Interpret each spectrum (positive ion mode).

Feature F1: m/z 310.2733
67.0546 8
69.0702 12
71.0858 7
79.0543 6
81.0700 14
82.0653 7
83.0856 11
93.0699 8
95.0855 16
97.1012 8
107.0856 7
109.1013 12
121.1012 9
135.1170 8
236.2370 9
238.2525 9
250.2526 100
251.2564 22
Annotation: A weak lead: Cer 19:1;O2, C19H37NO3, [M+H-H2O]+. Retention time: 318 s.
Fragment ions: 67.0546 = C5H7+; 69.0702 = C5H9+; 71.0858 = C5H11+; 79.0543 = C6H7+; 81.0700 = C6H9+; 82.0653 = C5H8N+; 83.0856 = C6H11+; 93.0699 = C7H9+; 95.0855 = C7H11+; 97.1012 = C7H13+; 107.0856 = C8H11+; 109.1013 = C8H13+; 121.1012 = C9H13+; 135.1170 = C10H15+; 236.2370 = C16H30N+ loss of C3H6O2; 238.2525 = C16H32N+ loss of C3H4O2; 250.2526 = C17H32N+ loss of C2H4O2

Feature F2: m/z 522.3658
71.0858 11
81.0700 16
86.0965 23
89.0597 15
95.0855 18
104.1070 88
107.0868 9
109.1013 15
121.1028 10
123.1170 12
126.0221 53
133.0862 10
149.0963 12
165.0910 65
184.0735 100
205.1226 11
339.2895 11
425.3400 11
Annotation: Fragments with one fitting formula: 123.1170 C9H15+, 109.1013 C8H13+, 104.1070 C5H14NO+, 95.0855 C7H11+, 89.0597 C4H9O2+, 86.0965 C5H12N+, 81.0700 C6H9+, 71.0858 C5H11+. Commonly read as 104.1070 (choline), though other structures fit. Retention time: 318 s.

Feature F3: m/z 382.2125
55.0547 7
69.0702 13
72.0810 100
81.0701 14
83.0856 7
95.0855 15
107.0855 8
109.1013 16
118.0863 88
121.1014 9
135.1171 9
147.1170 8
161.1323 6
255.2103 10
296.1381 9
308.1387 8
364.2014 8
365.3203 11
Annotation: Formula candidates: C22H28N3O3+ (96% of fragment height); C20H33NO4P+ (88% of fragment height). Top candidate: [M+H]+ of C22H27N3O3. Under C22H28N3O3+: assigned ions: 364.2014 C22H26N3O2+, 308.1387 C18H18N3O2+, 296.1381 C17H18N3O2+, 255.2103 C19H27+, 161.1323 C12H17+, 147.1170 C11H15+, 135.1171 C10H15+, 121.1014 C9H13+, 118.0863 C5H12NO2+, 109.1013 C8H13+, 107.0855 C8H11+, 95.0855 C7H11+, 83.0856 C6H11+, 81.0701 C6H9+, 72.0810 C4H10N+, 69.0702 C5H9+, 55.0547 C4H7+. Retention time: 324 s.

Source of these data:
Source: Mus musculus
Mass spectrometer: Q-Exactive
Study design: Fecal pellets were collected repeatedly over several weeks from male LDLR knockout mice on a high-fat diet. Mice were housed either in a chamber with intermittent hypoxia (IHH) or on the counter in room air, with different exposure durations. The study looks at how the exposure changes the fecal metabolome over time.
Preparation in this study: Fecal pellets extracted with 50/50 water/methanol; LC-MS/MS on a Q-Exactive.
Sample metadata: setting: On counter; genotype: LDLR knockout; time: collection 2; treatment: room air control; latitude and longitude as deposited: 32.84 N, 117.26 W; extract: 50/50 water/methanol; medium: high-fat diet; dose: 8 weeks; cage: 4; material: feces
Project: Mouse Fecal Metabolites
